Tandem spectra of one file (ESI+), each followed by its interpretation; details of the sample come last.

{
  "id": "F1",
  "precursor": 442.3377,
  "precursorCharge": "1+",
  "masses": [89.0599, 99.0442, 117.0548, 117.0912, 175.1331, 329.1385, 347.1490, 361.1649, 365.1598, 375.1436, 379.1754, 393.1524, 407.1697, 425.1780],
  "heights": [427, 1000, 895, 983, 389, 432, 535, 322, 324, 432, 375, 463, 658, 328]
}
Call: [M+NH4]+ of C21H44O8; a weak lead is PPG (7), CC(O)COC(C)COC(C)COC(C)COC(C)COC(C)COC(C)CO or something close to it. Some main peaks are unassigned, so the spectrum may be mixed. Retention 7.0 min.

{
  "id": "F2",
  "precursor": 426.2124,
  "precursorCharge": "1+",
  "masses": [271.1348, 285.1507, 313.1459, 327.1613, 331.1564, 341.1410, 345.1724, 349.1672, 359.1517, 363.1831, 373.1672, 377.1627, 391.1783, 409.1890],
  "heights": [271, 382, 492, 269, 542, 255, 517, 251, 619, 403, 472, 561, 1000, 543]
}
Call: The ion is C21H32NO8+. This scan alone may not settle the call. Retention 6.8 min.

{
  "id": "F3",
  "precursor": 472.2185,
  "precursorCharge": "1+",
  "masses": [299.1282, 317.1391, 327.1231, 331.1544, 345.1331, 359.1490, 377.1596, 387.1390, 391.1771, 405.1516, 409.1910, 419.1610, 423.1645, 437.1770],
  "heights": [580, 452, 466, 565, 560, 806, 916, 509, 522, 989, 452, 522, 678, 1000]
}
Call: The ion is C22H34NO10+. (p = 1.00). Retention 6.8 min.
Annotated peaks: 423.1645: C21H27O9+; 377.1596: C20H25O7+; 359.1490: C20H23O6+; 345.1331: C19H21O6+; 331.1544: C19H23O5+; 327.1231: C19H19O5+

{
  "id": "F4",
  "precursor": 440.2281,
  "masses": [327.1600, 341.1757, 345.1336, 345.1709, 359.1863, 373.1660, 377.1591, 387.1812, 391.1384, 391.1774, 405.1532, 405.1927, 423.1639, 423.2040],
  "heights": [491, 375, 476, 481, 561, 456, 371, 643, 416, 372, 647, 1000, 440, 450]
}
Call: C22H34NO8+; most likely C22H30O8 as [M+NH4]+. No structure assigned. (p = 0.96). Retention 6.7 min.
Annotated peaks: 387.1812: C22H27O6+; 377.1591: C20H25O7+; 373.1660: C21H25O6+; 359.1863: C21H27O5+; 345.1709: C20H25O5+; 345.1336: C19H21O6+; 341.1757: C21H25O4+; 327.1600: C20H23O4+

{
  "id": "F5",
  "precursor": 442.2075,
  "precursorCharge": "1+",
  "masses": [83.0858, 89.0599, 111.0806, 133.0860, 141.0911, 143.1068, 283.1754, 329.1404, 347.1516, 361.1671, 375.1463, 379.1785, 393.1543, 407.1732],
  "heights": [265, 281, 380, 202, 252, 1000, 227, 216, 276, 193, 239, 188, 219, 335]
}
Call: C21H32NO9+; most likely C21H28O9 as [M+NH4]+. No structure assigned. Retention 6.6 min.

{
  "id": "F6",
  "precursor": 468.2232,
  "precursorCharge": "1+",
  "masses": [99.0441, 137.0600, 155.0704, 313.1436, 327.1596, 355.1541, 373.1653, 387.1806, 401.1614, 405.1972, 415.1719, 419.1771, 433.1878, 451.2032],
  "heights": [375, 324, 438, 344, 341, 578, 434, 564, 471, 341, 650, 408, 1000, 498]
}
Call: C23H34NO9+; most likely C23H30O9 as [M+NH4]+. No structure assigned. (p = 0.92). Retention 6.5 min.
Annotated peaks: 387.1806: C22H27O6+; 373.1653: C21H25O6+; 355.1541: C21H23O5+; 327.1596: C20H23O4+; 155.0704: C8H11O3+; 137.0600: C8H9O2+; 99.0441: C5H7O2+

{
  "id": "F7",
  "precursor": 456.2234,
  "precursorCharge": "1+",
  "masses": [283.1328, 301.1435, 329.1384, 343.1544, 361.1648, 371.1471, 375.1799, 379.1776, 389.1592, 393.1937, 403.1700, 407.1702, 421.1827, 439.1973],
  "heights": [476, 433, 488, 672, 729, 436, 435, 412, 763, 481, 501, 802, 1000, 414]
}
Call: C22H34NO9+; most likely C22H30O9 as [M+NH4]+. No structure assigned. (p = 0.98). Retention 7.4 min.
Annotated peaks: 439.1973: C22H31O9+; 407.1702: C21H27O8+; 389.1592: C21H25O7+; 375.1799: C21H27O6+; 361.1648: C20H25O6+; 343.1544: C20H23O5+; 329.1384: C19H21O5+

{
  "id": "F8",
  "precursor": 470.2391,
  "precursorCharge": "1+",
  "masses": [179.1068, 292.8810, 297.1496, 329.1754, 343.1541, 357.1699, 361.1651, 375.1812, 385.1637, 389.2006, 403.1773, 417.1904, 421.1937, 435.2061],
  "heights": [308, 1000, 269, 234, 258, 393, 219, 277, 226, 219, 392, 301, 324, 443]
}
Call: C23H36NO9+; most likely C23H32O9 as [M+NH4]+. No structure assigned. (p = 0.98). Retention 7.4 min.
Annotated peaks: 417.1904: C23H29O7+; 375.1812: C21H27O6+; 361.1651: C20H25O6+; 357.1699: C21H25O5+; 343.1541: C20H23O5+; 329.1754: C20H25O4+; 179.1068: C11H15O2+

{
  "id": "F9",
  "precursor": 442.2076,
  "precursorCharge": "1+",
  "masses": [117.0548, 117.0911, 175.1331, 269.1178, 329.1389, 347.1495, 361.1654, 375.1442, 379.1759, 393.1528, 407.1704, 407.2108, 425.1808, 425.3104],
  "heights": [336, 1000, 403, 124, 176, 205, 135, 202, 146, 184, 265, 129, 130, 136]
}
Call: C21H32NO9+; most likely C21H28O9 as [M+NH4]+. No structure assigned. (p = 0.88). Retention 6.8 min.
Annotated peaks: 425.1808: C21H29O9+; 407.1704: C21H27O8+; 379.1759: C20H27O7+; 375.1442: C20H23O7+; 361.1654: C20H25O6+; 347.1495: C19H23O6+; 329.1389: C19H21O5+; 175.1331: C9H19O3+; 117.0911: C6H13O2+; 117.0548: C5H9O3+

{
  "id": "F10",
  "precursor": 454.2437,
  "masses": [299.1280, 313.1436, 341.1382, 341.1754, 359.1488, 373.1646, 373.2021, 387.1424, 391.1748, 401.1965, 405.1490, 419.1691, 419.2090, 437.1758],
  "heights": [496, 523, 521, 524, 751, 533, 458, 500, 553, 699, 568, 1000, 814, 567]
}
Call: C23H36NO8+; most likely C23H32O8 as [M+NH4]+. No structure assigned. (p = 0.95). Retention 6.9 min.
Annotated peaks: 401.1965: C23H29O6+; 391.1748: C21H27O7+; 373.2021: C22H29O5+; 373.1646: C21H25O6+; 359.1488: C20H23O6+; 341.1754: C21H25O4+; 341.1382: C20H21O5+

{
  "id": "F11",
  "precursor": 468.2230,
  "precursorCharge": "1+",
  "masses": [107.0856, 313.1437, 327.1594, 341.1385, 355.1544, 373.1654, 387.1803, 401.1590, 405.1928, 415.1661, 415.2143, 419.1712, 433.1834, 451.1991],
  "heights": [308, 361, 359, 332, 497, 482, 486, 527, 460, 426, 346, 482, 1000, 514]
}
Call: C23H34NO9+; most likely C23H30O9 as [M+NH4]+. No structure assigned. (p = 0.96). Retention 6.9 min.
Annotated peaks: 419.1712: C22H27O8+; 401.1590: C22H25O7+; 387.1803: C22H27O6+; 373.1654: C21H25O6+; 355.1544: C21H23O5+; 341.1385: C20H21O5+; 327.1594: C20H23O4+; 107.0856: C8H11+

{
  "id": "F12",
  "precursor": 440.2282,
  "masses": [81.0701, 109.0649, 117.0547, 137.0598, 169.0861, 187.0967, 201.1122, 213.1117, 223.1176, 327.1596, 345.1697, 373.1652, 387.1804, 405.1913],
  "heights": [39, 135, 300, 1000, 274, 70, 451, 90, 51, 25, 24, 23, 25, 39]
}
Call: C22H34NO8+; most likely C22H30O8 as [M+NH4]+. No structure assigned. (p = 0.89). Retention 7.2 min.
Annotated peaks: 223.1176: C9H19O6+; 213.1117: C11H17O4+; 201.1122: C10H17O4+; 187.0967: C9H15O4+; 169.0861: C9H13O3+; 137.0598: C8H9O2+; 117.0547: C5H9O3+; 109.0649: C7H9O+

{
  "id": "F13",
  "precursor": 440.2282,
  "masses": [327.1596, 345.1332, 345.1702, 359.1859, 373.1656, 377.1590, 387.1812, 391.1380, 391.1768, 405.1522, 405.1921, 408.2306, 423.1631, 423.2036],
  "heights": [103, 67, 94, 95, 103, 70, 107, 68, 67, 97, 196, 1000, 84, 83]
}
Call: C22H34NO8+; most likely C22H30O8 as [M+NH4]+. No structure assigned. Some main peaks are unassigned, so the spectrum may be mixed. Retention 6.8 min.

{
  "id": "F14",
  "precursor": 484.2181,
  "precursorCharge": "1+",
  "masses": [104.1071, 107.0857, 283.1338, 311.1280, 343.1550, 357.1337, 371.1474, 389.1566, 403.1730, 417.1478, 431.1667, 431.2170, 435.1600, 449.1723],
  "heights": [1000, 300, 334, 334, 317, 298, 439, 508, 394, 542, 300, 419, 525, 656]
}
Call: Best ion formula, uncertain: C23H34NO10+. (p = 0.84). Retention 6.9 min.
Annotated peaks: 357.1337: C20H21O6+; 343.1550: C20H23O5+; 107.0857: C8H11+

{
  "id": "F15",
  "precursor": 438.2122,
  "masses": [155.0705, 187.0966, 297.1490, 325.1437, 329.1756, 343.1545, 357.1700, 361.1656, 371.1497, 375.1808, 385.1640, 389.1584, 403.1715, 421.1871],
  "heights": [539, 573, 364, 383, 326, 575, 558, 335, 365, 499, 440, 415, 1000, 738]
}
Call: C22H32NO8+; most likely C22H28O8 as [M+NH4]+. No structure assigned. (p = 0.97). Retention 6.9 min.
Annotated peaks: 421.1871: C22H29O8+; 385.1640: C22H25O6+; 375.1808: C21H27O6+; 371.1497: C21H23O6+; 361.1656: C20H25O6+; 357.1700: C21H25O5+; 343.1545: C20H23O5+; 329.1756: C20H25O4+; 325.1437: C20H21O4+; 297.1490: C19H21O3+; 187.0966: C9H15O4+; 155.0705: C8H11O3+

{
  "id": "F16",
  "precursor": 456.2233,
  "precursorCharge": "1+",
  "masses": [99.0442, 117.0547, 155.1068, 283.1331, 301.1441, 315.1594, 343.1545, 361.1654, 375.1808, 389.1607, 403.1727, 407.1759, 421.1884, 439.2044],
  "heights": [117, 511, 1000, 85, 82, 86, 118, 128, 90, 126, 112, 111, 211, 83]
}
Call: C22H34NO9+; most likely C22H30O9 as [M+NH4]+. No structure assigned. (p = 0.89). Retention 6.7 min.
Annotated peaks: 389.1607: C21H25O7+; 375.1808: C21H27O6+; 361.1654: C20H25O6+; 343.1545: C20H23O5+; 315.1594: C19H23O4+; 155.1068: C9H15O2+; 117.0547: C5H9O3+; 99.0442: C5H7O2+

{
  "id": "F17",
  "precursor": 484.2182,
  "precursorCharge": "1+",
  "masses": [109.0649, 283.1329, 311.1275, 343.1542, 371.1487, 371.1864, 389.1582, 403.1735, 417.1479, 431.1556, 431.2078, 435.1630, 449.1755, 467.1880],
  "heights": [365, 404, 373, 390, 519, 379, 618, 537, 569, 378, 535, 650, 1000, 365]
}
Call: C23H34NO10+; most likely C23H30O10 as [M+NH4]+. No structure assigned. (p = 0.91). Retention 6.7 min.
Annotated peaks: 371.1864: C22H27O5+; 371.1487: C21H23O6+; 343.1542: C20H23O5+; 109.0649: C7H9O+

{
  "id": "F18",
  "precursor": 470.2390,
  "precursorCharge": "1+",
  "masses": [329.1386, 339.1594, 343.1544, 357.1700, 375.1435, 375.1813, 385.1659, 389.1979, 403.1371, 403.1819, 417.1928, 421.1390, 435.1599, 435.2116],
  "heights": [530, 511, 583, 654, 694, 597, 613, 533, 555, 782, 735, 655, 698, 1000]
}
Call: C23H36NO9+; most likely C23H32O9 as [M+NH4]+. No structure assigned. Retention 6.9 min.

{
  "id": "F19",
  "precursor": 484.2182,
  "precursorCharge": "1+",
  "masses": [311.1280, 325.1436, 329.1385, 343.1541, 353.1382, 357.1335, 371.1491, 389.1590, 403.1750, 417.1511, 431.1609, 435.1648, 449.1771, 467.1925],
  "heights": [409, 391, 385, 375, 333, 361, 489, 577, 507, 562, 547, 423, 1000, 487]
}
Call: The ion is C23H34NO10+. (p = 1.00). Retention 6.4 min.
Annotated peaks: 467.1925: C23H31O10+; 435.1648: C22H27O9+; 403.1750: C22H27O7+; 389.1590: C21H25O7+; 371.1491: C21H23O6+; 357.1335: C20H21O6+; 353.1382: C21H21O5+; 343.1541: C20H23O5+; 325.1436: C20H21O4+

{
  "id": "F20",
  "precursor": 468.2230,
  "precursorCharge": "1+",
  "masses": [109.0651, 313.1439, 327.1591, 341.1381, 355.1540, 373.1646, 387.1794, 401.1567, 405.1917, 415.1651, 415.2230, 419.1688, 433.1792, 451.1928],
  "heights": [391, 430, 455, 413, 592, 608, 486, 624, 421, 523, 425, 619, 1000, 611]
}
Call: C23H34NO9+; most likely C23H30O9 as [M+NH4]+. No structure assigned. Class: Prenol lipids. (p = 0.98). Retention 7.3 min.
Annotated peaks: 405.1917: C22H29O7+; 387.1794: C22H27O6+; 373.1646: C21H25O6+; 355.1540: C21H23O5+; 341.1381: C20H21O5+; 327.1591: C20H23O4+; 109.0651: C7H9O+

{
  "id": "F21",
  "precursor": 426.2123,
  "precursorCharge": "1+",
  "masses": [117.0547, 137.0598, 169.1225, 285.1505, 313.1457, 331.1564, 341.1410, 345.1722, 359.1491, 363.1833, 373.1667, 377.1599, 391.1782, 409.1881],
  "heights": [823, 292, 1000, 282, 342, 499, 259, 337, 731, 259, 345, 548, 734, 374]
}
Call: The ion is C21H32NO8+. This scan alone may not settle the call. Retention 7.1 min.

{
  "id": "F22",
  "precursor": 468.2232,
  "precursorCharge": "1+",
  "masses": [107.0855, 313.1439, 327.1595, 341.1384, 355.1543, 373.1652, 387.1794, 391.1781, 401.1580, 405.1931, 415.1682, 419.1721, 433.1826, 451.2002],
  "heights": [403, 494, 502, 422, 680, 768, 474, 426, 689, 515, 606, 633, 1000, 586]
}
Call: C23H34NO9+; most likely C23H30O9 as [M+NH4]+. No structure assigned. (p = 0.96). Retention 7.0 min.
Annotated peaks: 373.1652: C21H25O6+; 355.1543: C21H23O5+; 341.1384: C20H21O5+; 327.1595: C20H23O4+; 107.0855: C8H11+

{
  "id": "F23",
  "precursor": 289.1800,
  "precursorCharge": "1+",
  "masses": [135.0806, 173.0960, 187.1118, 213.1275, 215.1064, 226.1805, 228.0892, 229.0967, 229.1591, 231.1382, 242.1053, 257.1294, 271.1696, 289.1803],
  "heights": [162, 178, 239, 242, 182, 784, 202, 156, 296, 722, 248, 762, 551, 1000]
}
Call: The ion is C18H25O3+. (p = 0.99). Retention 7.2 min.
Annotated peaks: 289.1803: precursor; 271.1696: C18H23O2+; 231.1382: C15H19O2+; 229.1591: C16H21O+; 215.1064: C14H15O2+; 213.1275: C15H17O+; 187.1118: C13H15O+; 173.0960: C12H13O+; 135.0806: C9H11O+

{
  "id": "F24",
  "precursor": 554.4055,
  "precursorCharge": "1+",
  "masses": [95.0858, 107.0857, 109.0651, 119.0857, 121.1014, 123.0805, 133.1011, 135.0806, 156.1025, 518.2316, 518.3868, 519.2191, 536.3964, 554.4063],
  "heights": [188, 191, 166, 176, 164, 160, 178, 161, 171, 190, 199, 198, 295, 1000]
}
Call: Best ion formula, uncertain: C31H56NO7+. (p = 0.81). Retention 7.4 min.
Annotated peaks: 554.4063: precursor; 536.3964: C31H54NO6+; 156.1025: C8H14NO2+; 135.0806: C9H11O+; 133.1011: C10H13+; 123.0805: C8H11O+; 121.1014: C9H13+; 119.0857: C9H11+; 109.0651: C7H9O+; 107.0857: C8H11+; 95.0858: C7H11+

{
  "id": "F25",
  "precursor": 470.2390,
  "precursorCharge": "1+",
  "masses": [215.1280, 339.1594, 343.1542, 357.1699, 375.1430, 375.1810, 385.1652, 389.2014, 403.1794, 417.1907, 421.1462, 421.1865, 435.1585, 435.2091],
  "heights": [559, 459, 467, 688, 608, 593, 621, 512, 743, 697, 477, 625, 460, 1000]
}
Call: C23H36NO9+; most likely C23H32O9 as [M+NH4]+. No structure assigned. (p = 0.94). Retention 7.0 min.
Annotated peaks: 421.1865: C22H29O8+; 417.1907: C23H29O7+; 385.1652: C22H25O6+; 375.1810: C21H27O6+; 357.1699: C21H25O5+; 343.1542: C20H23O5+; 339.1594: C21H23O4+; 215.1280: C11H19O4+

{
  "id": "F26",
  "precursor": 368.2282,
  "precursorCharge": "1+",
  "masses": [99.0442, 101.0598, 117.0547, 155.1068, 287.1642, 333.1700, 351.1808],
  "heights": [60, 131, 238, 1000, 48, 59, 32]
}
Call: C16H34NO8+; most likely C16H30O8 as [M+NH4]+. No structure assigned. (p = 0.88). Retention 7.0 min.
Annotated peaks: 155.1068: C9H15O2+; 117.0547: C5H9O3+; 101.0598: C5H9O2+; 99.0442: C5H7O2+

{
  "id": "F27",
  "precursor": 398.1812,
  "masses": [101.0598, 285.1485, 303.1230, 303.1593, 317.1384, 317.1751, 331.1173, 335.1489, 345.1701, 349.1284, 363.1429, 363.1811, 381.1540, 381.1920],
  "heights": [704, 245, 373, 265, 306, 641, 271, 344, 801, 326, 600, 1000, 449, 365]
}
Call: C19H28NO8+; most likely C19H24O8 as [M+NH4]+. No structure assigned. (p = 0.97). Retention 6.4 min.
Annotated peaks: 381.1540: C19H25O8+; 349.1284: C18H21O7+; 335.1489: C18H23O6+; 331.1173: C18H19O6+; 317.1384: C18H21O5+; 303.1593: C18H23O4+; 303.1230: C17H19O5+; 285.1485: C18H21O3+; 101.0598: C5H9O2+

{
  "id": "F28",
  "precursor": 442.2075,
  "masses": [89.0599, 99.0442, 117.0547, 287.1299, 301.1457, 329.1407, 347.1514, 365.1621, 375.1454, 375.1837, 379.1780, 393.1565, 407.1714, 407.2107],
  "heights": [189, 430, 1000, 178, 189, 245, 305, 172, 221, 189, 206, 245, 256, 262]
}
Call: Best ion formula, uncertain: C21H32NO9+. Retention 7.1 min.

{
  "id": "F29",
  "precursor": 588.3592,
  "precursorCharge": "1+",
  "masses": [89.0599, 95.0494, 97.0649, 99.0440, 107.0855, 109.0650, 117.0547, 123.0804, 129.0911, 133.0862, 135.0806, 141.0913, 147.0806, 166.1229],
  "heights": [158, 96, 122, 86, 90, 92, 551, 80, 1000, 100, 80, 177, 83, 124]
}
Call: C26H54NO13+; most likely C26H50O13 as [M+NH4]+. No structure assigned. (p = 0.84). Retention 7.2 min.
Annotated peaks: 166.1229: C10H16NO+; 147.0806: C10H11O+; 141.0913: C8H13O2+; 135.0806: C9H11O+; 133.0862: C6H13O3+; 129.0911: C7H13O2+; 123.0804: C8H11O+; 117.0547: C5H9O3+; 109.0650: C7H9O+; 107.0855: C8H11+; 99.0440: C5H7O2+; 97.0649: C6H9O+; 95.0494: C6H7O+; 89.0599: C4H9O2+

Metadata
Source given for the study: Ocean Environmental Samples
Acquired on: Q Exactive
Study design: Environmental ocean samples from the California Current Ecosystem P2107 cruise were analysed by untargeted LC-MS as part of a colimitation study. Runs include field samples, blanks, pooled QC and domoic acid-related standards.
Method: Q Exactive
Dataset: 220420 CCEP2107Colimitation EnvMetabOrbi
Keywords: Ocean
Repository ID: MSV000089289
